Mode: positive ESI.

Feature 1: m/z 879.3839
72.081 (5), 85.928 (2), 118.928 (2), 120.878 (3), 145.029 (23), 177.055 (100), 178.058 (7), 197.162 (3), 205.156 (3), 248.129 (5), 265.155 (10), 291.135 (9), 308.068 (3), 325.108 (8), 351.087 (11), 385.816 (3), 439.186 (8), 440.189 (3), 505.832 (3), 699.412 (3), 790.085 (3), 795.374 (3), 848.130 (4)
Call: Ion C48H55N4O12+, likely [M+H]+ of C48H54N4O12; structure open. Retention time: 3.9 min.
Assigned peaks: 72.081 C4H10N+; 145.029 C9H5O2+; 177.055 C10H9O3+; 248.129 C14H18NO3+; 265.155 C14H21N2O3+; 291.135 C15H19N2O4+; 439.186 C24H27N2O6+

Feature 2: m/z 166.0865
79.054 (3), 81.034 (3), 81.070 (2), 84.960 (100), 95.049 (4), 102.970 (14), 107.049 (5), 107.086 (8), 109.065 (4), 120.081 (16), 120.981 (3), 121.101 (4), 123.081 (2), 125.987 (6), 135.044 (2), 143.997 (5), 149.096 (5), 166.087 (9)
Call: Ion formula C9H12NO2+; adduct and structure open. Some main peaks are unassigned, so the spectrum may be mixed. Retention time: 2.8 min.

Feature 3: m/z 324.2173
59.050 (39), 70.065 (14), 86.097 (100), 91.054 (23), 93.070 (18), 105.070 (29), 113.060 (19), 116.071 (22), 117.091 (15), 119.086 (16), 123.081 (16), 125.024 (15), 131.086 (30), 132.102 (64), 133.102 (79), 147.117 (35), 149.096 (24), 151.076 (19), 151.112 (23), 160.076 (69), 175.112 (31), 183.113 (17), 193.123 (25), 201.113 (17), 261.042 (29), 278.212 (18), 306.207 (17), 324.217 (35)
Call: [M+H]+ of C18H29NO4; probably JA-L-Ile, CCC=CCC1C(=O)CCC1CC(=O)NC(C(=O)O)C(C)CC or a near isomer. Class: Carboxylic acids and derivatives. Retention time: 3.1 min.
Assigned peaks: 59.050 C3H7O+; 70.065 C4H8N+; 86.097 C5H12N+; 91.054 C7H7+; 93.070 C7H9+; 105.070 C8H9+; 113.060 C6H9O2+; 116.071 C5H10NO2+; 117.091 C6H13O2+; 119.086 C9H11+; 123.081 C8H11O+; 125.024 C6H5O3+; 131.086 C10H11+; 132.102 C6H14NO2+; 133.102 C10H13+; 147.117 C11H15+; 149.096 C10H13O+; 151.076 C9H11O2+; 151.112 C10H15O+; 160.076 C10H10NO+; 175.112 C12H15O+; 193.123 C12H17O2+; 201.113 C10H17O4+; 278.212 C17H28NO2+; 306.207 C18H28NO3+; 324.217 C18H30NO4+ (precursor)
Structure candidates for C18H29NO4 [M+H]+, most likely first: JA-L-Ile, CCC=CCC1C(=O)CCC1CC(=O)NC(C(=O)O)C(C)CC (87%); CCC=CCC1C(=O)CCC1CC(=O)NC(CC(C)C)C(=O)O (3%); not listed (10%)

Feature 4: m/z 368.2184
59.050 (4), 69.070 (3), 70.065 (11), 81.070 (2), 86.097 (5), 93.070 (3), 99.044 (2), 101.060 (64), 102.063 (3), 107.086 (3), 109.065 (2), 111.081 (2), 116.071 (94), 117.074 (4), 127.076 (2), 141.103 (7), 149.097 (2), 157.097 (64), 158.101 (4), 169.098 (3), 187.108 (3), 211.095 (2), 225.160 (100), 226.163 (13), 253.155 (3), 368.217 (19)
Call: Tentative formulas, best first: C18H30N3O5+ (score 0.52, explains 86%). The first would be C18H29N3O5 as [M+H]+. If C18H30N3O5+: peaks explained: 225.160 C12H21N2O2+, 157.097 C7H13N2O2+, 141.103 C7H13N2O+, 116.071 C5H10NO2+, 101.060 C5H9O2+, 86.097 C5H12N+, 70.065 C4H8N+. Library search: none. Retention time: 3.7 min.

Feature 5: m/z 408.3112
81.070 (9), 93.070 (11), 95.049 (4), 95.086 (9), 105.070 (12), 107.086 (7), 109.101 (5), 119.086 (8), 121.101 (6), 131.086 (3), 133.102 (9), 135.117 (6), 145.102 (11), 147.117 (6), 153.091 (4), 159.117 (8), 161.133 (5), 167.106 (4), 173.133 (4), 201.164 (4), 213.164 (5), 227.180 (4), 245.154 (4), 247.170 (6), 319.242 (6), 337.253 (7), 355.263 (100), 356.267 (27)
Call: Tentatively 7alpha-hydroxy-3-oxo-5beta-cholan-24-oate, CC(CCC(=O)O)C1CCC2C3C(O)CC4CC(=O)CCC4(C)C3CCC12C or a related isomer (C24H38O4, [M+NH4]+). Retention time: 3.8 min.
Assigned peaks: 81.070 C6H9+; 93.070 C7H9+; 95.049 C6H7O+; 95.086 C7H11+; 105.070 C8H9+; 107.086 C8H11+; 109.101 C8H13+; 119.086 C9H11+; 121.101 C9H13+; 133.102 C10H13+; 135.117 C10H15+; 145.102 C11H13+; 147.117 C11H15+; 159.117 C12H15+; 161.133 C12H17+; 167.106 C10H15O2+; 213.164 C16H21+; 247.170 C16H23O2+; 319.242 C24H31+; 337.253 C24H33O+; 355.263 C24H35O2+
Structure candidates for C24H38O4 [M+NH4]+, most likely first: Apocholic acid, CC(CCC(=O)O)C1CCC2=C3CCC4CC(O)CCC4(C)C3CC(O)C21C (30%); 7alpha-hydroxy-3-oxo-5beta-cholan-24-oate, CC(CCC(=O)O)C1CCC2C3C(O)CC4CC(=O)CCC4(C)C3CCC12C (12%); not listed (58%)

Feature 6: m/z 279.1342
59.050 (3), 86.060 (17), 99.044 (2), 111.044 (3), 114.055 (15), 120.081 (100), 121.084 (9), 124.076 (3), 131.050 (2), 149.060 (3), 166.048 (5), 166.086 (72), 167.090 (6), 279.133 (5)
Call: [M+H]+ of C14H18N2O4; probably 2-(2-acetamidopropanoylamino)-3-phenylpropanoic acid, CC(=O)NC(C)C(=O)NC(Cc1ccccc1)C(=O)O or a near isomer. Class: Carboxylic acids and derivatives. Retention time: 2.7 min.
Assigned peaks: 86.060 C4H8NO+; 114.055 C5H8NO2+; 120.081 C8H10N+; 166.086 C9H12NO2+; 279.133 C14H19N2O4+ (precursor)
Structure candidates for C14H18N2O4 [M+H]+, most likely first: 2-(2-acetamidopropanoylamino)-3-phenylpropanoic acid, CC(=O)NC(C)C(=O)NC(Cc1ccccc1)C(=O)O (73%); not listed (27%)

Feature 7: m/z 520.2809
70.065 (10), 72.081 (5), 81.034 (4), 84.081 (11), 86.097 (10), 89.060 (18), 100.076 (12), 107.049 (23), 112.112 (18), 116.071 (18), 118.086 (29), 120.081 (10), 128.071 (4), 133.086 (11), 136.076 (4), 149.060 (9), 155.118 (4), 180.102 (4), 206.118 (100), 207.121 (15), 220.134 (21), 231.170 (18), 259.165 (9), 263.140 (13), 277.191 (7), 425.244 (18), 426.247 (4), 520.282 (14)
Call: By mass alone: 133.086 C6H13O3+, 120.081 C8H10N+, 118.086 C5H12NO2+, 116.071 C5H10NO2+, 112.112 C7H14N+, 107.049 C7H7O+, 100.076 C5H10NO+, 89.060 C4H9O2+, 86.097 C5H12N+, 84.081 C5H10N+, 70.065 C4H8N+. Possible markers: 89.060 (polyethylene glycol unit). No confident formula. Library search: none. Retention time: 2.9 min.

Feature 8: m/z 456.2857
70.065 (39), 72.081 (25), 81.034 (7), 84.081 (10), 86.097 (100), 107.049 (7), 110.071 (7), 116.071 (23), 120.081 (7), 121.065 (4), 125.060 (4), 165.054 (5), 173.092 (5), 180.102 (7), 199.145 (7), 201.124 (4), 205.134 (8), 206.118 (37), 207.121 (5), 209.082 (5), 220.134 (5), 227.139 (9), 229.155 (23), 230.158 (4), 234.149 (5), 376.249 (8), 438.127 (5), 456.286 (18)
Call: Best ion formula, uncertain: C26H38N3O4+. Retention time: 2.7 min.
Assigned peaks: 70.065 C4H8N+; 72.081 C4H10N+; 81.034 C5H5O+; 84.081 C5H10N+; 86.097 C5H12N+; 107.049 C7H7O+; 110.071 C5H8N3+; 116.071 C5H10NO2+; 120.081 C8H10N+; 121.065 C8H9O+; 125.060 C7H9O2+; 165.054 C9H9O3+; 173.092 C7H13N2O3+; 180.102 C10H14NO2+; 199.145 C10H19N2O2+; 201.124 C9H17N2O3+; 205.134 C12H17N2O+; 206.118 C12H16NO2+; 209.082 C11H13O4+; 220.134 C13H18NO2+; 227.139 C11H19N2O3+; 229.155 C11H21N2O3+; 234.149 C14H20NO2+; 376.249 C22H34NO4+; 456.286 C26H38N3O4+ (precursor)

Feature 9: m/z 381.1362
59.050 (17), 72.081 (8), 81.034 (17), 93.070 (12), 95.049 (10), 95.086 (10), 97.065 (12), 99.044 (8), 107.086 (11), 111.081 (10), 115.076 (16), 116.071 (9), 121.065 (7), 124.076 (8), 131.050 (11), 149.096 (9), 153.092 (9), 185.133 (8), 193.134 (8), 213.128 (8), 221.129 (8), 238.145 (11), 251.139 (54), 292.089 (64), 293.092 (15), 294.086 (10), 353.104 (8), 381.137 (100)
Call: Neutral losses: C2H4 to 353.104. By mass alone: 153.092 C9H13O2+, 149.096 C10H13O+, 124.076 C7H10NO+, 121.065 C8H9O+, 116.071 C5H10NO2+, 115.076 C6H11O2+, 111.081 C7H11O+, 107.086 C8H11+, 99.044 C5H7O2+, 97.065 C6H9O+, 95.086 C7H11+, 95.049 C6H7O+, 93.070 C7H9+, 81.034 C5H5O+, 72.081 C4H10N+, 59.050 C3H7O+. No confident formula. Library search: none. Retention time: 3.5 min.

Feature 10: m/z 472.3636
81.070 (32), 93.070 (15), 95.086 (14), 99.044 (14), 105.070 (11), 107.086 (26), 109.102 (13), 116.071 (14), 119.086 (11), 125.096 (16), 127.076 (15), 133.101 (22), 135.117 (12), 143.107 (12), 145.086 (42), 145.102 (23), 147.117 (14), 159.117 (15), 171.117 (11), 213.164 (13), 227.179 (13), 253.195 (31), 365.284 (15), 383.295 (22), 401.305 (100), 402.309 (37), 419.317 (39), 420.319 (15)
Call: Ion C26H50NO6+, likely [M+NH4]+ of C26H46O6; structure open. Retention time: 3.9 min.
Assigned peaks: 81.070 C6H9+; 93.070 C7H9+; 95.086 C7H11+; 99.044 C5H7O2+; 105.070 C8H9+; 107.086 C8H11+; 109.102 C8H13+; 119.086 C9H11+; 125.096 C8H13O+; 127.076 C7H11O2+; 133.101 C10H13+; 135.117 C10H15+; 143.107 C8H15O2+; 145.086 C7H13O3+; 145.102 C11H13+; 147.117 C11H15+; 159.117 C12H15+; 171.117 C13H15+; 213.164 C16H21+; 227.179 C17H23+; 253.195 C19H25+; 383.295 C26H39O2+; 401.305 C26H41O3+; 419.317 C26H43O4+
Structure candidates for C26H46O6 [M+NH4]+, most likely first: 27-Norcholestanehexol, CC(CCC(O)C(O)CO)C1CCC2C3C(O)CC4CC(O)CCC4(C)C3CC(O)C12C (44%); not listed (56%)

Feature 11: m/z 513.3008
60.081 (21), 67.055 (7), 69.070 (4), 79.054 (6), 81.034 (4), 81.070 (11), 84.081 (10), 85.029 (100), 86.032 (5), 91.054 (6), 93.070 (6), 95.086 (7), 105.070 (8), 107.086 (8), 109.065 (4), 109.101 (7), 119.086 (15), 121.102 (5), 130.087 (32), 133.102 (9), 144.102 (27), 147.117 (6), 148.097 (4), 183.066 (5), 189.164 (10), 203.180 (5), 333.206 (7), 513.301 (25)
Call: By mass alone: 147.117 C11H15+, 144.102 C7H14NO2+, 133.102 C10H13+, 130.087 C6H12NO2+, 121.102 C9H13+, 119.086 C9H11+, 109.101 C8H13+, 107.086 C8H11+, 105.070 C8H9+, 95.086 C7H11+, 93.070 C7H9+, 91.054 C7H7+, 85.029 C4H5O2+, 84.081 C5H10N+, 81.070 C6H9+, 79.054 C6H7+, 67.055 C5H7+, 60.081 C3H10N+. Possible markers: 85.029 (the acylcarnitine marker). Tentative formulas, best first: C22H45N2O11+ (score 0.17, explains 97%). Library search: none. Retention time: 3.8 min.

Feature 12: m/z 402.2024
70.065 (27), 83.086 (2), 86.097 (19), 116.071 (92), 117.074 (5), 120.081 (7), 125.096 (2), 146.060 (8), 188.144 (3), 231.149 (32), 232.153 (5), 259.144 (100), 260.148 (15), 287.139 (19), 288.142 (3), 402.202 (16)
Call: Ion C21H28N3O5+, likely [M+H]+ of C21H27N3O5; structure open. Class: Carboxylic acids and derivatives. Retention time: 3.9 min.
Assigned peaks: 70.065 C4H8N+; 86.097 C5H12N+; 116.071 C5H10NO2+; 120.081 C8H10N+; 146.060 C9H8NO+; 231.149 C14H19N2O+; 259.144 C15H19N2O2+; 287.139 C16H19N2O3+; 402.202 C21H28N3O5+ (precursor)

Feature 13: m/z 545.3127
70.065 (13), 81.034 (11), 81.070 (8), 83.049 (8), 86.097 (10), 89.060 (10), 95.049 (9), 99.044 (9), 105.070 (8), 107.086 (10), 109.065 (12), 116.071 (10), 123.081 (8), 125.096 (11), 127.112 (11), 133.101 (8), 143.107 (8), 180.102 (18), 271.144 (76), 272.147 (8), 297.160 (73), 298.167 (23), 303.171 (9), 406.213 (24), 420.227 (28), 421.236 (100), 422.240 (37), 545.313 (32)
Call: By mass alone: 143.107 C8H15O2+, 133.101 C10H13+, 127.112 C8H15O+, 125.096 C8H13O+, 123.081 C8H11O+, 116.071 C5H10NO2+, 109.065 C7H9O+, 107.086 C8H11+, 105.070 C8H9+, 99.044 C5H7O2+, 95.049 C6H7O+, 89.060 C4H9O2+, 86.097 C5H12N+, 83.049 C5H7O+, 81.070 C6H9+, 81.034 C5H5O+, 70.065 C4H8N+. Tentative formulas, best first: C32H41N4O4+ (score 0.11, explains 93%). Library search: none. Retention time: 3.6 min.

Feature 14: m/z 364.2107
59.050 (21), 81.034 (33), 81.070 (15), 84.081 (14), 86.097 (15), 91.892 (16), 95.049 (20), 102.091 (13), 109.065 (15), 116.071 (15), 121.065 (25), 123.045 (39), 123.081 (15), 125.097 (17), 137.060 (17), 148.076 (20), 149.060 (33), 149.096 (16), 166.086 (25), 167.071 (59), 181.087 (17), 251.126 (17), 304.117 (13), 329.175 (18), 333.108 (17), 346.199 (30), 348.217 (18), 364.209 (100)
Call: Tentative formulas, best first: C20H30NO5+ (score 0.82, explains 81%). The first would be C20H29NO5 as [M+H]+. If C20H30NO5+: assigned ions: 329.175 C20H25O4+, 181.087 C10H13O3+, 167.071 C9H11O3+, 166.086 C9H12NO2+, 149.096 C10H13O+, 149.060 C9H9O2+, 148.076 C9H10NO+, 137.060 C8H9O2+, 125.097 C8H13O+, 123.081 C8H11O+, 123.045 C7H7O2+, 121.065 C8H9O+, 116.071 C5H10NO2+, 109.065 C7H9O+, 102.091 C5H12NO+, 95.049 C6H7O+, 86.097 C5H12N+, 84.081 C5H10N+, 81.070 C6H9+, 81.034 C5H5O+, 59.050 C3H7O+. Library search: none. Retention time: 3.1 min.

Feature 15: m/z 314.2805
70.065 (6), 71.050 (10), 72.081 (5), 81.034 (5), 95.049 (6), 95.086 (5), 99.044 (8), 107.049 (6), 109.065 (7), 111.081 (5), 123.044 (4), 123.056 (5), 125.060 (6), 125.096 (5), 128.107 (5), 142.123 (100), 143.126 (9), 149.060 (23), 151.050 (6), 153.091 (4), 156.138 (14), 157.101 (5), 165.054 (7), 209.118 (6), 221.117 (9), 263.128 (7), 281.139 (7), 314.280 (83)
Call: By mass alone: 156.138 C9H18NO+, 142.123 C8H16NO+, 109.065 C7H9O+, 107.049 C7H7O+, 99.044 C5H7O2+, 95.049 C6H7O+, 81.034 C5H5O+, 71.050 C4H7O+, 70.065 C4H8N+. Tentative formulas, best first: C17H36N3O2+ (score 0.17, explains 74%). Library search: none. Retention time: 2.8 min.

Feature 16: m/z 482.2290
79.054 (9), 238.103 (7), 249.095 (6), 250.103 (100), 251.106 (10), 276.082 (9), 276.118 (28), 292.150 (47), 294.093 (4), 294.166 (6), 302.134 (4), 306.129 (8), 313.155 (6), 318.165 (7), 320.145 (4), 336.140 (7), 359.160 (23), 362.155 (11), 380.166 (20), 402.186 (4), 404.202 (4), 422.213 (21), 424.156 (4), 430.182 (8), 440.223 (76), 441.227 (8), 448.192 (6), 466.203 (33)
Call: Best ion formula, uncertain: C26H32N3O6+. A better scan would help confirm this. Retention time: 3.8 min.
Assigned peaks: 79.054 C6H7+; 238.103 C7H16N3O6+; 250.103 C8H16N3O6+; 276.118 C10H18N3O6+; 292.150 C11H22N3O6+; 294.166 C11H24N3O6+; 302.134 C12H20N3O6+; 306.129 C23H16N+; 313.155 C18H21N2O3+; 318.165 C13H24N3O6+; 320.145 C24H18N+; 336.140 C24H18NO+; 359.160 C19H23N2O5+

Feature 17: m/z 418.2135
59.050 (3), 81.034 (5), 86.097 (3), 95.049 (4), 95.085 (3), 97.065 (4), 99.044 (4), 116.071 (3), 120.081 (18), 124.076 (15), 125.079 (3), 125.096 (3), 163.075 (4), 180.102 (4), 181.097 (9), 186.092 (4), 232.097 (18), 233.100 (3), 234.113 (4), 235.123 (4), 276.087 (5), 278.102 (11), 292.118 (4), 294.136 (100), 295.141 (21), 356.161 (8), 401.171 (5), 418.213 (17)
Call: By mass alone: 124.076 C7H10NO+, 120.081 C8H10N+. Possible markers: 120.081 (phenylalanine immonium). No confident formula. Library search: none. Retention time: 3.3 min.

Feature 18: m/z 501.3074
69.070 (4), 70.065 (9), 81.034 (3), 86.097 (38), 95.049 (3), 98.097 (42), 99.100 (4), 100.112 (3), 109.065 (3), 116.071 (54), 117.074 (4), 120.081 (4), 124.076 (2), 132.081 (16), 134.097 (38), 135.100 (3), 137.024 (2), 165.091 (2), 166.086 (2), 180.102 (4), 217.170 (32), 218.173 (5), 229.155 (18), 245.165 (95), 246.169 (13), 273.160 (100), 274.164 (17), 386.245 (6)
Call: By mass alone: 134.097 C9H12N+, 132.081 C9H10N+, 116.071 C5H10NO2+, 98.097 C6H12N+, 86.097 C5H12N+, 70.065 C4H8N+. Possible markers: 86.097 (leucine or isoleucine immonium). Tentative formulas, best first: C27H41N4O5+ (score 0.18, explains 96%). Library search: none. Retention time: 3.5 min.

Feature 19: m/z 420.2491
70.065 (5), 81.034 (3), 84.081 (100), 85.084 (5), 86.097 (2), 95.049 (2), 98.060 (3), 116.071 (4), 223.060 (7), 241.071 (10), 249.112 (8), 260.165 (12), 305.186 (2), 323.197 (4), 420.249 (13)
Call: By mass alone: 84.081 C5H10N+. Possible markers: 84.081 (lysine or pipecolate immonium). Tentative formulas, best first: C22H34N3O5+ (score 0.37, explains 86%). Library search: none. Retention time: 2.8 min.

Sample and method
Organism: Homo sapiens
Acquired on: Q Exactive
Study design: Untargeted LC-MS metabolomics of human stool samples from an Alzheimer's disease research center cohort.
Material: stool
Dataset: U19 Stanford ADRC Samples
Repository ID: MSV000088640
